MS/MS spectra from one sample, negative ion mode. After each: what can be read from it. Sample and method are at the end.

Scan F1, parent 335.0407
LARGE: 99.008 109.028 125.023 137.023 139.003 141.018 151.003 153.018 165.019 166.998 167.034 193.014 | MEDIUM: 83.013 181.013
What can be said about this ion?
C15H11O9-; most likely C15H12O9 as [M-H]-. No structure assigned. Energy setting: 27.5.

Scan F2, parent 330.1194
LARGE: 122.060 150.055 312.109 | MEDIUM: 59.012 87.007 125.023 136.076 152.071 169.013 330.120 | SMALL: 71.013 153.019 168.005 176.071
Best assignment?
Precursor loses H2O to 312.109, C6H12O6 to 150.055. Energy setting: 27.5.

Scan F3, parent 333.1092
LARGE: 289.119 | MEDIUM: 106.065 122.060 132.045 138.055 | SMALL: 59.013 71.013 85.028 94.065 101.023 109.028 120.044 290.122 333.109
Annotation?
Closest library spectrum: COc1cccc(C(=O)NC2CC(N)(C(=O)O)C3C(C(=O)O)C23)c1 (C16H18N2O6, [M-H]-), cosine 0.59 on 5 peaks; too weak to name it. Precursor loses CO2 to 289.119. Energy setting: 27.5.

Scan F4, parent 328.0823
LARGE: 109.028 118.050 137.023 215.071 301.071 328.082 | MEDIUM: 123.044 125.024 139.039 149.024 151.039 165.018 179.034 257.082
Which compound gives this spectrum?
C17H14NO6-; most likely C17H15NO6 as [M-H]-. No structure assigned. Energy setting: 27.5.

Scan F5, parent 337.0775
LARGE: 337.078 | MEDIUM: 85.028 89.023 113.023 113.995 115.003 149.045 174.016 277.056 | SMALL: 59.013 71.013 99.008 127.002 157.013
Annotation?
Precursor loses C2H4O2 to 277.056, C6H12O6 to 157.013. Energy setting: 27.5.

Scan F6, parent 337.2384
LARGE: 223.170 [C14H23O2-] 249.186 [C16H25O2- (C4H8O2 lost)] 319.228 [C20H31O3- (H2O lost)] 337.239 [C20H33O4- precursor] | MEDIUM: 57.033 59.013 251.165 [C15H23O3- (C5H10O lost)] 267.195 301.218 [C20H29O2- (2 H2O lost)] 320.231 | SMALL: 78.958 83.049 85.065 207.175
Which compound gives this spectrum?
Tentatively the lipid FA 20:3;O2 (C20H34O4, [M-H]-). (p = 0.57). Energy setting: 27.5.

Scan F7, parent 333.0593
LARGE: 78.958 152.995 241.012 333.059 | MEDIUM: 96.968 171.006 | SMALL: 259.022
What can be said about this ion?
Precursor loses C6H10O5 to 171.006, C6H12O6 to 152.995. Energy setting: 27.5.

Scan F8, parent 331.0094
LARGE: 259.025 [C13H7O6- (C2O3 lost)] | MEDIUM: 59.012 71.013 159.044 187.039 203.034 215.035 [C12H7O4-] 231.029 [C12H7O5- (C3O4 lost)] 287.020 331.009 [C15H7O9- precursor] | SMALL: 89.023 101.023 151.003 169.013
Identity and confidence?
C15H7O9-; most likely C15H8O9 as [M-H]-. No structure assigned. (p = 0.75). Energy setting: 27.5.

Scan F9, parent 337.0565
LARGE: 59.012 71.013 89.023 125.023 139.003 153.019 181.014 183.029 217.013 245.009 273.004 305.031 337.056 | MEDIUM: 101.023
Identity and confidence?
Ion formula probably C15H13O9-. Energy setting: 27.5.

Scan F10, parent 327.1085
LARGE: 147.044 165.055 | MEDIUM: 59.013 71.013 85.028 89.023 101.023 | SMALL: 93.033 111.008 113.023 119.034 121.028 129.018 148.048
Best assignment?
Precursor loses C6H10O5 to 165.055, C6H12O6 to 147.044. Energy setting: 27.5.

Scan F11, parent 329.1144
LARGE: 74.023 116.049 203.082 [C11H11N2O2-] 285.124 [C16H17N2O3- (CO2 lost)] | MEDIUM: 123.008 142.065 156.066 [C7H10NO3-] 159.092 [C10H11N2-] 299.020 329.114 [C17H17N2O5- precursor] | SMALL: 72.008 138.055 204.085 271.024
What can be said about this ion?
C17H17N2O5-; most likely C17H18N2O5 as [M-H]-. No structure assigned. Class: Carboxylic acids and derivatives. (p = 0.87). Energy setting: 27.5.

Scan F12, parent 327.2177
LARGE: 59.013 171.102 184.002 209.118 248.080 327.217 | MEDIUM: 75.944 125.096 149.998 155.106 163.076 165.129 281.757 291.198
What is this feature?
Ion formula probably C18H31O5-. Energy setting: 27.5.

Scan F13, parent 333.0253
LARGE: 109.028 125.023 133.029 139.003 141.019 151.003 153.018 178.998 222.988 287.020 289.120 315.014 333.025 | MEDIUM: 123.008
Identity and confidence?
Ion formula C15H9O9-; adduct and structure open. Energy setting: 27.5.

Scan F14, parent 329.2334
LARGE: 329.233 [C18H33O5- precursor] | MEDIUM: 125.096 153.091 [C9H13O2-] | SMALL: 58.005 59.013 70.086 97.065 111.081 [C7H11O-] 113.096 123.080 135.080 141.091 [C8H13O2-] 171.102 [C9H15O3-] 217.108 [C10H17O5-]
Identity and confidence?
C18H33O5-; most likely C18H34O5 as [M-H]-. No structure assigned. (p = 0.78). Energy setting: 27.5.

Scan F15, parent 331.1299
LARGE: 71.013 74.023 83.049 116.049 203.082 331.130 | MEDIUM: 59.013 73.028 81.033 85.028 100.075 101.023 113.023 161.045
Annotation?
Ion formula C17H19N2O5-; adduct and structure open. Energy setting: 27.5.

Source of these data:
Organism listed for the study: Indigofera bungeana
Mass spectrometer: Q Exactive
Project: Reference metabolome of Indigofera bungeana, several tissues, redundant spectra removed
